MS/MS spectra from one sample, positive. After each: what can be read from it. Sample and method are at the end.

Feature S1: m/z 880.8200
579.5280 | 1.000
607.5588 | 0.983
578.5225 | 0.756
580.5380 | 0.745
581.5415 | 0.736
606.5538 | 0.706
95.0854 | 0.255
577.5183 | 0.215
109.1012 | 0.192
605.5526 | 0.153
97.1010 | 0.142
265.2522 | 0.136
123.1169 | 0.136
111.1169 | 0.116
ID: Tentative composition C55H108NO6+. The selected precursor is its M+2 isotope peak. Observed at 1721 s.

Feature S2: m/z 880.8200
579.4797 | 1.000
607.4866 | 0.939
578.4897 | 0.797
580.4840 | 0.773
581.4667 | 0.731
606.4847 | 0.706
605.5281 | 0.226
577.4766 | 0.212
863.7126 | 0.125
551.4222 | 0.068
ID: Tentative composition C55H108NO6+. The selected precursor is its M+2 isotope peak. Observed at 1722 s.

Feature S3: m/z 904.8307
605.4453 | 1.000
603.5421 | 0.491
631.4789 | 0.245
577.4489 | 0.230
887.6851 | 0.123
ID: Tentative composition C57H110NO6+. Much of the strong signal is not assigned to this ion. Observed at 1711 s.

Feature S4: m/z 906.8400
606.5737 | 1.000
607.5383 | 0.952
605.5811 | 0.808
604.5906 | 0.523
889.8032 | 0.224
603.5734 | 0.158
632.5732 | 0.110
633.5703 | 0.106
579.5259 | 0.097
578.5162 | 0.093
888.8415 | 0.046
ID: Tentative composition C57H110NO6+. The selected precursor is its M+2 isotope peak. Observed at 1713 s.

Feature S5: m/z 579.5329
579.5342 | 1.000 = C37H71O4+ precursor
95.0853 | 0.324 = C7H11+
109.1011 | 0.230 = C8H13+
123.1169 | 0.141 = C9H15+
97.1010 | 0.135 = C7H13+
239.2371 | 0.122 = C16H31O+
137.1326 | 0.071 = C10H17+
111.1168 | 0.065 = C8H15+
267.2685 | 0.062 = C18H35O+
151.1481 | 0.030 = C11H19+
121.1013 | 0.023 = C9H13+
135.1170 | 0.022 = C10H15+
125.1324 | 0.022 = C9H17+
165.1637 | 0.021 = C12H21+
ID: Tentative composition C37H71O4+. Observed at 1720 s.

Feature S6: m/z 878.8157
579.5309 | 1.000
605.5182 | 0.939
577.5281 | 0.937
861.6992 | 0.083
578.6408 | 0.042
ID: The ion is C55H108NO6+. Observed at 1726 s.

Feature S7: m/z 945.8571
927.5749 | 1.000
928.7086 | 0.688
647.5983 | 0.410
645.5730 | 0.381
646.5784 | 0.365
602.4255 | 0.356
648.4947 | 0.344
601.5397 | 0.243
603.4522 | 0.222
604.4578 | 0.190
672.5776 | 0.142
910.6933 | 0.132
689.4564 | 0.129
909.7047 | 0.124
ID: Tentative composition C59H113N2O6+. Another ion of the same compound would help confirm this. Much of the strong signal is not assigned to this ion. Observed at 1714 s.

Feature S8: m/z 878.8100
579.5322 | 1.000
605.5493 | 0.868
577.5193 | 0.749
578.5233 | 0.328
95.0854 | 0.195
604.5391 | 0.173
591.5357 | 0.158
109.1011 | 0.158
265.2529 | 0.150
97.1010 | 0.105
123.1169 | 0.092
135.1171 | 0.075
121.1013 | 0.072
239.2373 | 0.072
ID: Low-mass fragments fit 135.1171 C10H15+, 123.1169 C9H15+, 121.1013 C9H13+, 109.1011 C8H13+, 97.1010 C7H13+, 95.0854 C7H11+. No confident formula. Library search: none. Observed at 1710 s.

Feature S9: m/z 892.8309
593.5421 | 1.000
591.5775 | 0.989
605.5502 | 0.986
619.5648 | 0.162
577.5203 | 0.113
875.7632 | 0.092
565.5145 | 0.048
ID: The ion is C56H110NO6+. Observed at 1725 s.

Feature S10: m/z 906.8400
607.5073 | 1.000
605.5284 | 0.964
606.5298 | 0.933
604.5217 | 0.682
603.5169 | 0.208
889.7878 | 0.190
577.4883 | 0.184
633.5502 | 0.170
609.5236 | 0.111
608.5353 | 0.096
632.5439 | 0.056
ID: Tentative composition C57H110NO6+. The selected precursor is its M+2 isotope peak. Observed at 1722 s.

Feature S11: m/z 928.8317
607.5177 | 1.000 = C37H69NO5+•
627.4757 | 0.416
911.6921 | 0.383
287.1650 | 0.109 = C18H23O3+
605.5190 | 0.091
341.2562 | 0.055
269.1706 | 0.044
629.5160 | 0.042 = C40H69O5+
ID: Tentative composition C59H110NO6+. Class: Glycerolipids. A better scan would help confirm this. (p = 0.80). Observed at 1712 s.

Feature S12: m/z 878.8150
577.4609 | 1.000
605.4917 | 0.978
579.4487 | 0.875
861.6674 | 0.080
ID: Tentative composition C55H108NO6+. A better scan would help confirm this. Much of the strong signal is not assigned to this ion. Observed at 1717 s.

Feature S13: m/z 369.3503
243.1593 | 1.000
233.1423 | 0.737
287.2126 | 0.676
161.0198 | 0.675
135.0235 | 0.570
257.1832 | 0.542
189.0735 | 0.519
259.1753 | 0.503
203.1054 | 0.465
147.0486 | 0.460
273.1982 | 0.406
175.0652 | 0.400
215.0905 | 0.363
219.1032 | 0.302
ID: The ion is C27H45+. A better scan would help confirm this. Much of the strong signal is not assigned to this ion. Observed at 1715 s.

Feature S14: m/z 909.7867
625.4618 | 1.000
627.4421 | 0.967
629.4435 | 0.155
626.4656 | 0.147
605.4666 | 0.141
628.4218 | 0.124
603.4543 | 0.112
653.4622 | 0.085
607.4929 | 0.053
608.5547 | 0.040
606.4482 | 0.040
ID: The ion is C57H106NaO6+. A better scan would help confirm this. Much of the strong signal is not assigned to this ion. Observed at 1724 s.

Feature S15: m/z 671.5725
303.2294 | 1.000 = C18H32NaO2+
671.5748 | 0.794 = C45H76NaO2+ precursor
369.3518 | 0.187 = C27H45+
147.1166 | 0.070 = C11H15+
161.1323 | 0.062 = C12H17+
135.1168 | 0.045 = C10H15+
ID: A weak lead: CE 18:2, C45H76O2, [M+Na]+. (p = 0.58). Observed at 1711 s.

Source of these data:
Source: Homo sapiens
Acquired on: LTQ Velos ETD
Preparation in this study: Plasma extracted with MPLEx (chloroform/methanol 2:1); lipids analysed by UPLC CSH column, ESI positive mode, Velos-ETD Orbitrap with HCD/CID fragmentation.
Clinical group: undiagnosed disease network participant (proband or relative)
Material: blood plasma
Method: LC-MS/MS lipidomics, positive mode
Project: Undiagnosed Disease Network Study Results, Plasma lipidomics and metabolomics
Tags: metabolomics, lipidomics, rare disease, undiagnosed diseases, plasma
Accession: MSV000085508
